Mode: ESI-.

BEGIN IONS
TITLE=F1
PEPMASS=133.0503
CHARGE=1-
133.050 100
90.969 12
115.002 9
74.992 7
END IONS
Tentative composition C5H9O4-. This scan alone may not settle the call. Eluted at 1343 s. CE 35.

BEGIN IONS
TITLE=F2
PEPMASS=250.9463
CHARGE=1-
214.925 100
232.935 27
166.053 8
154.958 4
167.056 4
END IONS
Reads as inorganic or metal-containing ion. Eluted at 1343 s. CE 35.

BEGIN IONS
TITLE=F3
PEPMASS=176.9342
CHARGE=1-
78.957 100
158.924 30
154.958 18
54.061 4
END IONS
Reads as inorganic or metal-containing ion. Eluted at 1347 s. CE 35.

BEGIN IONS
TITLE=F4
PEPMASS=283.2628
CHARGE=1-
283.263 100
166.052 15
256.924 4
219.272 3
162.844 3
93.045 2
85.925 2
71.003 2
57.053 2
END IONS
Tentative composition C18H35O2-. Eluted at 1350 s. CE 35.

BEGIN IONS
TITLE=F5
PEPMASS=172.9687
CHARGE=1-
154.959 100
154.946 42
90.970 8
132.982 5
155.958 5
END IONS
Reads as inorganic or metal-containing ion. Eluted at 1353 s. CE 35.

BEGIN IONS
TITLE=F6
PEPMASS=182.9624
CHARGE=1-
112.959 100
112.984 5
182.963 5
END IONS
Tentative formulas, best first: C3H4ClN2O3S-, score 0.13. Eluted at 1357 s. CE 35.

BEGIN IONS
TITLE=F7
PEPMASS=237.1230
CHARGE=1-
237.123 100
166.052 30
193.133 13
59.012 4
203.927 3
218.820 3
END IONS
Tentative composition C12H17N2O3-. This scan alone may not settle the call. Eluted at 1360 s. CE 35.
Peak assignments: 237.123 = C12H17N2O3- precursor | 193.133 = C11H17N2O- loss of CO2 | 166.052 = C8H8NO3- loss of C4H9N

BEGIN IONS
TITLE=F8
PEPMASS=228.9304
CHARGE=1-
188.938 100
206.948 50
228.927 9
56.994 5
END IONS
Reads as inorganic or metal-containing ion. Eluted at 1364 s. CE 35.

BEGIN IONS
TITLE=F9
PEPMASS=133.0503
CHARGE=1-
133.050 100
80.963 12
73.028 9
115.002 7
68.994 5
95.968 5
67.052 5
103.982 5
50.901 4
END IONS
Tentative composition C5H9O4-. This scan alone may not settle the call. Eluted at 1367 s. CE 35.

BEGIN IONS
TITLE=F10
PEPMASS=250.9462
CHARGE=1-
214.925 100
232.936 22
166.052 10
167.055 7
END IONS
Reads as inorganic or metal-containing ion. Eluted at 1367 s. CE 35.

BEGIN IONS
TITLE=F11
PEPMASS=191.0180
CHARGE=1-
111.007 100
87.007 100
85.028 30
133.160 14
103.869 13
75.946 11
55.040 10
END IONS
The ion is C6H7O7-. This scan alone may not settle the call. Much of the strong signal is not assigned to this ion. Eluted at 1371 s. CE 35.

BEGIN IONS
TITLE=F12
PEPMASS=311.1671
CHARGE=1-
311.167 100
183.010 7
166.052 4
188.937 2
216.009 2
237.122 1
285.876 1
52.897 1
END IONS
Tentative composition C17H27O3S-. Eluted at 1374 s. CE 35.

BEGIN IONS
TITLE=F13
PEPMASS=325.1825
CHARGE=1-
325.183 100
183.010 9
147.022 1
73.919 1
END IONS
Tentative composition C18H29O3S-. Eluted at 1377 s. CE 35.

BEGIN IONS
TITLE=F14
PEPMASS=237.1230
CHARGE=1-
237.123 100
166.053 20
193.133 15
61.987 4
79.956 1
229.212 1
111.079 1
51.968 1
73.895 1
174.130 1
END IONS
Tentative composition C12H17N2O3-. This scan alone may not settle the call. Eluted at 1383 s. CE 35.

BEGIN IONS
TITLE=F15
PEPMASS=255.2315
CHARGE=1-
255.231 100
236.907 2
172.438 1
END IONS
Tentative composition C16H31O2-. This scan alone may not settle the call. Eluted at 1393 s. CE 35.

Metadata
Species: Mus musculus
Mass spectrometer: Thermo Q Exactive Orbitrap
Treatment: 13C-glucose infusion of dam for 3 hours
Genotype: wild type dam
Time: embryonic day 10
Material: fetal brain
Health: normal pregnancy (euglycemic)
Run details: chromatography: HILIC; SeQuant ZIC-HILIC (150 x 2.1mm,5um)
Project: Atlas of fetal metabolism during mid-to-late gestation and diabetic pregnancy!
